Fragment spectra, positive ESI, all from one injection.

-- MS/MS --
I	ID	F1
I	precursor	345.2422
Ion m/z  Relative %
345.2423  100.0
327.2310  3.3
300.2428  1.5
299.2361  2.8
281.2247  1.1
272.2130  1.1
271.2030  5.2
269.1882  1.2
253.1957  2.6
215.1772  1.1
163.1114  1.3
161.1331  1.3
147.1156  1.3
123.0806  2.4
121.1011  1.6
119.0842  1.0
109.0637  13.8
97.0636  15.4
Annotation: [M+H]+ of C22H32O3; best candidate, uncertain: 3-oxo-23,24-bisnor-4-cholenoate, CC(C(=O)O)C1CCC2C3CCC4=CC(=O)CCC4(C)C3CCC12C. RT = 5.3 min.
Chance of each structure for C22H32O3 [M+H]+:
- 3-oxo-23,24-bisnor-4-cholenoate, CC(C(=O)O)C1CCC2C3CCC4=CC(=O)CCC4(C)C3CCC12C, p=0.56
- CC(O)(C=O)C1CCC2C3CCC4=CC(=O)CCC4(C)C3CCC21C, p=0.06
- Testosterone propionate, CCC(=O)OC1CCC2C3CC=C4CC(=O)CCC4(C)C3CCC12C, p=0.04
- something else, p=0.34
Annotated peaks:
- 345.2423: C22H33O3+ precursor
- 327.2310: C22H31O2+ (H2O lost)
- 299.2361: C21H31O+ (CH2O2 lost)
- 281.2247: C21H29+ (CH2O2 + H2O lost)
- 269.1882: C19H25O+ (C3H8O2 lost)
- 253.1957: C19H25+ (C3H8O3 lost)
- 163.1114: C11H15O+ (C11H18O2 lost)
- 161.1331: C12H17+ (C10H16O3 lost)
- 147.1156: C11H15+ (C11H18O3 lost)
- 123.0806: C8H11O+
- 121.1011: C9H13+
- 109.0637: C7H9O+
- 97.0636: C6H9O+

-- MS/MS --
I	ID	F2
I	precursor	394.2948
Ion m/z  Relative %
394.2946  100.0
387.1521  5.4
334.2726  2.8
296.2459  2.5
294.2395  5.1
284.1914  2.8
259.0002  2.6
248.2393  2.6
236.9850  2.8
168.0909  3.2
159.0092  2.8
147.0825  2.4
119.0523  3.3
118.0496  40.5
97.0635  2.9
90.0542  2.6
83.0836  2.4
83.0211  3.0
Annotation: Best ion formula, uncertain: C23H40NO4+. A better scan would help confirm this. RT = 5.3 min.
Annotated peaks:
- 394.2946: C23H40NO4+ precursor
- 334.2726: C21H36NO2+ (C2H4O2 lost)
- 118.0496: C4H8NO3+
- 90.0542: C3H8NO2+

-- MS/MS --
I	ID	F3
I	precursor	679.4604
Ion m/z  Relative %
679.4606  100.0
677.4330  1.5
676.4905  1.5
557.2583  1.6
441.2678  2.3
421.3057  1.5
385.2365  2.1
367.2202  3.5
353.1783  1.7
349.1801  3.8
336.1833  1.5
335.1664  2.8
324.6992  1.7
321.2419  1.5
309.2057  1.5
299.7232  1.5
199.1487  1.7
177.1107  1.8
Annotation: Best ion formula, uncertain: C33H68NaO12+. This ion alone may not settle the call. RT = 5.3 min

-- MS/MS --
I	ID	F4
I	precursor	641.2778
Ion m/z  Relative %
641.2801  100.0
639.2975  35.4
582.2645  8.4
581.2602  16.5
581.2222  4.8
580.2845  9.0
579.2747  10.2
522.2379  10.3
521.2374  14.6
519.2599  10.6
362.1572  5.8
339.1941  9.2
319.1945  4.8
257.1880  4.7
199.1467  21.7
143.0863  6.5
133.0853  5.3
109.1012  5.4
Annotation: Best ion formula, uncertain: C29H46NaO14+. A better scan would help confirm this. RT = 5.3 min.
Annotated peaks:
- 641.2801: C29H46NaO14+ precursor
- 581.2602: C29H41O12+ (H5NaO2 lost)
- 581.2222: C26H38NaO13+ (C3H8O lost)
- 580.2845: C28H45NaO11+•
- 579.2747: C28H44NaO11+ (CH2O3 lost)
- 519.2599: C28H39O9+ (CH7NaO5 lost)
- 362.1572: C16H26O9+•
- 199.1467: C15H19+
- 143.0863: C11H11+
- 133.0853: C6H13O3+
- 109.1012: C8H13+

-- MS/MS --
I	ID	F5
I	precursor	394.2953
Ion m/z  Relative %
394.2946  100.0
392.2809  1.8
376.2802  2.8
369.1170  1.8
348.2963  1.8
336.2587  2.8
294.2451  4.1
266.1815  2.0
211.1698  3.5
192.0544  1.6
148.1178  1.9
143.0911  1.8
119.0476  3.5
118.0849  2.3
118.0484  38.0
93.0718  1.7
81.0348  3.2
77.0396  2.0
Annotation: Best ion formula, uncertain: C23H40NO4+. RT = 5.3 min

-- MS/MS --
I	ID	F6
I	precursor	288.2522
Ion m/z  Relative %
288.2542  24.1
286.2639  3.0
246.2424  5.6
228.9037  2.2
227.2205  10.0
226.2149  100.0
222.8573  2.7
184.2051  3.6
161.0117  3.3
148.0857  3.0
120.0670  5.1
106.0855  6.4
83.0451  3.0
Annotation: [M+H]+ of C16H33NO3; a weak lead is N-[2-(2-hydroxyethoxy)ethyl]dodecanamide, CCCCCCCCCCCC(=O)NCCOCCO or something close to it. RT = 5.3 min.
Chance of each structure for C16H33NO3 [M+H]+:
- N-[2-(2-hydroxyethoxy)ethyl]dodecanamide, CCCCCCCCCCCC(=O)NCCOCCO, p=0.53
- something else, p=0.47
Annotated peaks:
- 288.2542: C16H34NO3+ precursor
- 246.2424: C14H32NO2+ (C2H2O lost)
- 226.2149: C14H28NO+ (C2H6O2 lost)
- 106.0855: C4H12NO2+ (C12H22O lost)

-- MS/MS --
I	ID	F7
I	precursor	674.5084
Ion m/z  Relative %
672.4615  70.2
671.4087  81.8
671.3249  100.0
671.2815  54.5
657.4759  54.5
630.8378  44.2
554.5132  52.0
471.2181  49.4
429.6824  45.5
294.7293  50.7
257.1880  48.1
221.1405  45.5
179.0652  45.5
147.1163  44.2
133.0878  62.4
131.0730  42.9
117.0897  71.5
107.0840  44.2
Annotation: Best ion formula, uncertain: C33H72NO12+. A better scan would help confirm this. RT = 5.3 min

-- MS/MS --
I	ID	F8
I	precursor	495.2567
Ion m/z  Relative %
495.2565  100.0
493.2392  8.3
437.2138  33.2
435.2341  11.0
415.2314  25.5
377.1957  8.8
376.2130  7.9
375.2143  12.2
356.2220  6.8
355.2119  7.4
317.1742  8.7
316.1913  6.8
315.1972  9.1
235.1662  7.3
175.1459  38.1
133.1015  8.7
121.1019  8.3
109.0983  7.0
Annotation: Best ion formula, uncertain: C24H40NaO9+. RT = 5.3 min.
Annotated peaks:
- 495.2565: C24H40NaO9+ precursor
- 435.2341: C22H36NaO7+ (C2H4O2 lost)
- 377.1957: C21H29O6+ (C3H11NaO3 lost)
- 355.2119: C19H31O6+ (C5H9NaO3 lost)
- 235.1662: C13H24NaO2+
- 133.1015: C10H13+
- 121.1019: C9H13+

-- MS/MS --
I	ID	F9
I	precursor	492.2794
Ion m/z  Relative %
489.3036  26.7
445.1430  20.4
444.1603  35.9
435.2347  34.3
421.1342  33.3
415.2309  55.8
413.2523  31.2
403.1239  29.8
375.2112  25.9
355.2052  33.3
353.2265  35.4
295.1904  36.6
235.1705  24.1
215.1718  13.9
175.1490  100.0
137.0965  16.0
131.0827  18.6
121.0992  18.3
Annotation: The ion is C23H42NO10+. A better scan would help confirm this. RT = 5.3 min

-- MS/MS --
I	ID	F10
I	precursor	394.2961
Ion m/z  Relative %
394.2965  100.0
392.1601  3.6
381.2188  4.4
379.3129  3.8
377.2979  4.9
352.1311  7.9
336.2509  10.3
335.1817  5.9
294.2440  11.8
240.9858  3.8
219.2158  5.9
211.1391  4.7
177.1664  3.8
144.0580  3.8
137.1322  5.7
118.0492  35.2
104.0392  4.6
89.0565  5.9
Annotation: Best ion formula, uncertain: C23H40NO4+. A better scan would help confirm this. RT = 5.3 min.
Annotated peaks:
- 394.2965: C23H40NO4+ precursor
- 336.2509: C20H34NO3+ (C3H6O lost)
- 294.2440: C18H32NO2+ (C5H8O2 lost)
- 137.1322: C10H17+
- 118.0492: C4H8NO3+

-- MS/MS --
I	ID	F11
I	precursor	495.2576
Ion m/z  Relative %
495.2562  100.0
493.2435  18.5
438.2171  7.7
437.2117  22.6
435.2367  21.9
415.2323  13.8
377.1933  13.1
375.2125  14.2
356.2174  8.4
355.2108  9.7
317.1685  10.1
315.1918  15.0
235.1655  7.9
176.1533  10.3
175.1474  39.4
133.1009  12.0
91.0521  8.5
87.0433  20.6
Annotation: Best ion formula, uncertain: C24H40NaO9+. A better scan would help confirm this. RT = 5.3 min.
Annotated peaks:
- 495.2562: C24H40NaO9+ precursor
- 437.2117: C21H34NaO8+ (C3H6O lost)
- 415.2323: C21H35O8+ (C3H5NaO lost)
- 375.2125: C20H32NaO5+ (C4H8O4 lost)
- 355.2108: C19H31O6+ (C5H9NaO3 lost)
- 315.1918: C18H28NaO3+ (C6H12O6 lost)
- 235.1655: C13H24NaO2+
- 175.1474: C13H19+
- 133.1009: C10H13+
- 87.0433: C4H7O2+

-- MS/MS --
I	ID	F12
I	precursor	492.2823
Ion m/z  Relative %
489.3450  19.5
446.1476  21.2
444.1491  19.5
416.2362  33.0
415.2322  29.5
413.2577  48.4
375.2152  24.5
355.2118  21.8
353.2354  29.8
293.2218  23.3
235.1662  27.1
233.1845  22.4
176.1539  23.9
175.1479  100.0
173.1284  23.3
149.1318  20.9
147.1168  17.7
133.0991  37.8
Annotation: Best ion formula, uncertain: C23H42NO10+. A better scan would help confirm this. Much of the strong signal is not assigned to this ion. RT = 5.3 min

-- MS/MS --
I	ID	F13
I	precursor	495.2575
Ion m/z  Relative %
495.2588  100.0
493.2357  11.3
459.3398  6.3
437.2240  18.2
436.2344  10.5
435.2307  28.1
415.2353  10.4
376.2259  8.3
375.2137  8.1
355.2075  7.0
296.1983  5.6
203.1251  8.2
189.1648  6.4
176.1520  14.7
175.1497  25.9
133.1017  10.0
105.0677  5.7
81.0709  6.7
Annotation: Best ion formula, uncertain: C24H40NaO9+. A better scan would help confirm this. RT = 5.3 min

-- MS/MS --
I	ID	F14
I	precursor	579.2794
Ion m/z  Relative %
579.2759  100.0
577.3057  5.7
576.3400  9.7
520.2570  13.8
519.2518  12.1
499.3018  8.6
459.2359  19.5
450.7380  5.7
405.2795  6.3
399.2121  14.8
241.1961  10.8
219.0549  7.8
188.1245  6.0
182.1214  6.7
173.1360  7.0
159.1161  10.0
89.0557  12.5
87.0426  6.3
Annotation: Best ion formula, uncertain: C28H44NaO11+. A better scan would help confirm this. RT = 5.3 min

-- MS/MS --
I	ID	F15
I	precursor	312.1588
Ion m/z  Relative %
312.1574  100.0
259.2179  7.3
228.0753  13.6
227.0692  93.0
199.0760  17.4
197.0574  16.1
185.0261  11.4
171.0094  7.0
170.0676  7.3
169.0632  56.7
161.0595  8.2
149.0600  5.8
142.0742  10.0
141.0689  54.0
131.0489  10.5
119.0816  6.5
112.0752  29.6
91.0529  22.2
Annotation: [M+H]+ of C19H21NO3; best candidate, uncertain: Piperettine, O=C(C=CC=CC=Cc1ccc2c(c1)OCO2)N1CCCCC1. Class: Benzodioxoles. RT = 5.4 min.
Chance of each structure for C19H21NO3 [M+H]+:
- Piperettine, O=C(C=CC=CC=Cc1ccc2c(c1)OCO2)N1CCCCC1, p=0.63
- something else, p=0.37
Annotated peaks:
- 312.1574: C19H22NO3+ precursor
- 227.0692: C14H11O3+ (C5H11N lost)
- 199.0760: C13H11O2+ (C6H11NO lost)
- 161.0595: C10H9O2+ (C9H13NO lost)
- 149.0600: C9H9O2+ (C10H13NO lost)
- 141.0689: C11H9+ (C8H13NO3 lost)
- 131.0489: C9H7O+ (C10H15NO2 lost)
- 112.0752: C6H10NO+

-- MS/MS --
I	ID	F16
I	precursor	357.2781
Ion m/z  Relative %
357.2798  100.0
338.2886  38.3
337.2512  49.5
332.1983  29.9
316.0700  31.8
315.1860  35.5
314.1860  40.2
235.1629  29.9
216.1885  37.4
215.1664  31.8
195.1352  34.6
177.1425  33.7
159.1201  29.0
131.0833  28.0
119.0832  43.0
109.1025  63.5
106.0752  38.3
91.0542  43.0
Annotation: Best ion formula, uncertain: C24H37O2+. A better scan would help confirm this. RT = 5.4 min

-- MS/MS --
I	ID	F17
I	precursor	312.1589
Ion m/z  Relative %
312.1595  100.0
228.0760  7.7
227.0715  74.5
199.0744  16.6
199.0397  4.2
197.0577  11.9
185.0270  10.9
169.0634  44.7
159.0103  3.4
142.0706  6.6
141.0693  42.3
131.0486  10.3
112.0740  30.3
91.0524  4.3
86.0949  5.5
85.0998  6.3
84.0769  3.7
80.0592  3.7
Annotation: The ion is C19H22NO3+. A better scan would help confirm this. RT = 5.4 min

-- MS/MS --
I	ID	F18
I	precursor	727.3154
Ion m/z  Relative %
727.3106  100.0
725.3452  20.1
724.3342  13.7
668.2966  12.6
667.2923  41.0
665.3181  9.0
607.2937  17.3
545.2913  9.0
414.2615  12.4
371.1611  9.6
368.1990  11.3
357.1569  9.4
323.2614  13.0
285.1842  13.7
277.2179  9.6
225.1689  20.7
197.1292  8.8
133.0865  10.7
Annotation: Best ion formula, uncertain: C33H52NaO16+. A better scan would help confirm this. RT = 5.4 min

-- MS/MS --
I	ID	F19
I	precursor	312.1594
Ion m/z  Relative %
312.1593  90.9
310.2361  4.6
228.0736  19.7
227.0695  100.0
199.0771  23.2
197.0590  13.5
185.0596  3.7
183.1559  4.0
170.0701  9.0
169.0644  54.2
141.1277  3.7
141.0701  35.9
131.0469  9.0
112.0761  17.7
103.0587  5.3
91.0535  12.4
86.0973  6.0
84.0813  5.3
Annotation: [M+H]+ of C19H21NO3; best candidate, uncertain: Piperettine, O=C(C=CC=CC=Cc1ccc2c(c1)OCO2)N1CCCCC1. RT = 5.4 min.
Chance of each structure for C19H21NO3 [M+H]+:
- Piperettine, O=C(C=CC=CC=Cc1ccc2c(c1)OCO2)N1CCCCC1, p=0.69
- something else, p=0.31
Annotated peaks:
- 312.1593: C19H22NO3+ precursor
- 227.0695: C14H11O3+ (C5H11N lost)
- 197.0590: C13H9O2+ (C6H13NO lost)
- 169.0644: C12H9O+ (C7H13NO2 lost)
- 141.0701: C11H9+ (C8H13NO3 lost)
- 112.0761: C6H10NO+
- 91.0535: C7H7+
- 84.0813: C5H10N+

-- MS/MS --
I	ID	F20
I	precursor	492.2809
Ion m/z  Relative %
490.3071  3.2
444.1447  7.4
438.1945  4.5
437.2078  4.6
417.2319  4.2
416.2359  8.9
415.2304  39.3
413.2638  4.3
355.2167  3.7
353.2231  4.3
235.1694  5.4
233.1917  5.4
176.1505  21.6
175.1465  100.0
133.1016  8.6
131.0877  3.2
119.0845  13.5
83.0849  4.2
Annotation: The ion is C23H42NO10+. A better scan would help confirm this. RT = 5.4 min

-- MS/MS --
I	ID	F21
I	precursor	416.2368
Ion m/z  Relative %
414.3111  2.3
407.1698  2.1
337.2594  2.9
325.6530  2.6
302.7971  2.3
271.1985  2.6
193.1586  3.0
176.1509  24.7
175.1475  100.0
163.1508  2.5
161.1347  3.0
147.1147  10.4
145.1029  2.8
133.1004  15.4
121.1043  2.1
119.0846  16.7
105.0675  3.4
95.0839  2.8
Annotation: [M+H]+ of C23H33N3O2S; best candidate, uncertain: Cc1cc(C(C)(C)C)cc(C)c1CN1CCN(c2ccc(S(N)(=O)=O)cc2)CC1. RT = 5.4 min.
Chance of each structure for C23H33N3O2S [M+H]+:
- Cc1cc(C(C)(C)C)cc(C)c1CN1CCN(c2ccc(S(N)(=O)=O)cc2)CC1, p=0.51
- something else, p=0.49
Annotated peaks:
- 175.1475: C13H19+
- 133.1004: C10H13+
- 119.0846: C9H11+

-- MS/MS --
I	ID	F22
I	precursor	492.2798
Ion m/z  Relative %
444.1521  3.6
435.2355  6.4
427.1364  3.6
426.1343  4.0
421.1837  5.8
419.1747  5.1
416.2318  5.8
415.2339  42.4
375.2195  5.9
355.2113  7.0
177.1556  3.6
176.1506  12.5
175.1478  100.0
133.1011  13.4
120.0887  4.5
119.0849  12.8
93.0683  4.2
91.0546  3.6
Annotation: C23H42NO10+; most likely C23H38O10 as [M+NH4]+. No structure assigned. RT = 5.4 min.
Chance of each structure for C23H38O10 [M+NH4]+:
- (4,6,7,9-tetraacetyloxy-5-propyldecan-2-yl) acetate, CCCC(C(CC(C)OC(C)=O)OC(C)=O)C(OC(C)=O)C(CC(C)OC(C)=O)OC(C)=O, p=0.09
- CCCC(CC(CC(CC(CC(C)OC(C)=O)OC(C)=O)OC(C)=O)OC(C)=O)OC(C)=O (in silico), p=0.05
- something else, p=0.86
Annotated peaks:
- 415.2339: C21H35O8+ (C2H7NO2 lost)
- 355.2113: C19H31O6+ (C4H11NO4 lost)
- 175.1478: C13H19+
- 133.1011: C10H13+
- 119.0849: C9H11+

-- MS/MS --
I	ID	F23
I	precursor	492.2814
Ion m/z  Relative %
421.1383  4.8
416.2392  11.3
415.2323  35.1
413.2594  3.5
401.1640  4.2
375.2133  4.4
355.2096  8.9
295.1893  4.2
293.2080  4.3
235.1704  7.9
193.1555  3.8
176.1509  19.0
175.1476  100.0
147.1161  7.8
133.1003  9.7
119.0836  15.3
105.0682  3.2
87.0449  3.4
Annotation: C23H42NO10+; most likely C23H38O10 as [M+NH4]+. No structure assigned. RT = 5.4 min.
Chance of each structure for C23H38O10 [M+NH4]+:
- (4,6,7,9-tetraacetyloxy-5-propyldecan-2-yl) acetate, CCCC(C(CC(C)OC(C)=O)OC(C)=O)C(OC(C)=O)C(CC(C)OC(C)=O)OC(C)=O, p=0.09
- CCCC(CC(CC(CC(CC(C)OC(C)=O)OC(C)=O)OC(C)=O)OC(C)=O)OC(C)=O (in silico), p=0.05
- something else, p=0.86
Annotated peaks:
- 416.2392: C21H36O8+•
- 415.2323: C21H35O8+ (C2H7NO2 lost)
- 355.2096: C19H31O6+ (C4H11NO4 lost)
- 295.1893: C17H27O4+ (C6H15NO6 lost)
- 175.1476: C13H19+
- 147.1161: C11H15+
- 133.1003: C10H13+

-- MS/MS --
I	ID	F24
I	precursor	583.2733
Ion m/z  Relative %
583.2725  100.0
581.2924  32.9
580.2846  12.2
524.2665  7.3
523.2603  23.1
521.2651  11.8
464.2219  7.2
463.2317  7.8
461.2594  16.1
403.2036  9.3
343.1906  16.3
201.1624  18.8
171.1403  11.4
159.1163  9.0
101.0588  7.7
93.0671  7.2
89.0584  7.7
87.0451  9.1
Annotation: Best ion formula, uncertain: C27H44NaO12+. A better scan would help confirm this. RT = 5.4 min

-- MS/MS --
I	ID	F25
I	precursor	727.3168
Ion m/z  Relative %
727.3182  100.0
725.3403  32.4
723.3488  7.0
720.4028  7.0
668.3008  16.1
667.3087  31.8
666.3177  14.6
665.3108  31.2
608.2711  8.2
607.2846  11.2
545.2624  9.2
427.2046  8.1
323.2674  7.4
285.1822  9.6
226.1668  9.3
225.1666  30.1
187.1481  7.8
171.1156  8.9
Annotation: Best ion formula, uncertain: C33H52NaO16+. A better scan would help confirm this. RT = 5.4 min

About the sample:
Organism: Homo sapiens
Mass spectrometer: maXis impact HD
Extract: 90% ethanol-water
Method: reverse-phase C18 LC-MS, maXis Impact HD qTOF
Material: stool (fecal swab)
Data set: American Gut Phase 1 - Metabolomics
MassIVE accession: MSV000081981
